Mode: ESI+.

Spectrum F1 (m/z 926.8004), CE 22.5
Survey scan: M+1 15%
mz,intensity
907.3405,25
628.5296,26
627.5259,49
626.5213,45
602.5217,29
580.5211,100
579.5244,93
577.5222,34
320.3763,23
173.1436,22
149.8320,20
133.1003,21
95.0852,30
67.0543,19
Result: Tentative composition C59H106NO6+. What was isolated is the M+2 isotope of that ion. It comes off at 14.0 min.

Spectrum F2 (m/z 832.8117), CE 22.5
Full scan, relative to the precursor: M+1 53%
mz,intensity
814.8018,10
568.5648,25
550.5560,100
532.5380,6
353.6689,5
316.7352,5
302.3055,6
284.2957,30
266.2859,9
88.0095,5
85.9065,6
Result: Likely the lipid Cer 54:2;O3 (C54H105NO4, [M+H]+). It comes off at 14.0 min.
Peaks: 814.8018: C54H104NO3+; 568.5648: C36H74NO3+; 550.5560: C36H72NO2+; 302.3055: C18H40NO2+; 284.2957: C18H38NO+

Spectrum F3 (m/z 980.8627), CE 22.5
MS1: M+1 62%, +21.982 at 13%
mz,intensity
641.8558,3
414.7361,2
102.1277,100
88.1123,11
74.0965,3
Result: Tentative composition C63H114NO6+. It comes off at 14.0 min.

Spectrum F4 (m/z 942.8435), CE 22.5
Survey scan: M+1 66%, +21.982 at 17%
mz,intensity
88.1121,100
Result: Tentative composition C60H112NO6+. This scan alone may not settle the call. It comes off at 14.0 min.

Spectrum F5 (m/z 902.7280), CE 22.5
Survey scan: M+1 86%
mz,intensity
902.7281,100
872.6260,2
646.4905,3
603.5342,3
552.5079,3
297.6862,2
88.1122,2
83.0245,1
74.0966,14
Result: Tentative composition C57H98NaO6+. What was isolated is the M+1 isotope of that ion. It comes off at 14.0 min.

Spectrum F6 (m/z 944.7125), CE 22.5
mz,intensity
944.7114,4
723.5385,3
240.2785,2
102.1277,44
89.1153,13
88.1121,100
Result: By mass alone: 102.1277 C6H16N+, 88.1121 C5H14N+. The spectrum may be mixed. It comes off at 14.0 min.

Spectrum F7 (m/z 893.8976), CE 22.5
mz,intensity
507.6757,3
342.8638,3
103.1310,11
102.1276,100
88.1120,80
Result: By mass alone: 102.1276 C6H16N+, 88.1120 C5H14N+. The spectrum may be mixed. It comes off at 14.0 min.

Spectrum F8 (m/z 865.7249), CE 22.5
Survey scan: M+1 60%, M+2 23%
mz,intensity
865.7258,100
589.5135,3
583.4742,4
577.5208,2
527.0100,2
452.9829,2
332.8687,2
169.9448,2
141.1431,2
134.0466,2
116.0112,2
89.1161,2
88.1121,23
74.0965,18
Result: Composition C54H98NaO6+; not identified further. Another ion of the same compound would help confirm this. It comes off at 14.0 min.

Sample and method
Organism: Homo sapiens
Instrument: Thermo Q Exactive Orbitrap
Study design: Monophasic lipid extraction was characterised in HepG2 cancer cells. Cells were treated with a desaturase inhibitor for 24 h and compared with untreated controls to see changes in lipid families.
Run details: time: 24 h; method: Reversed phase; Acquity CSH C18 (100 x 2.1mm, 1.7um); treatment: desaturase inhibitor; material: HepG2 cells; strain: HepG2
Dataset: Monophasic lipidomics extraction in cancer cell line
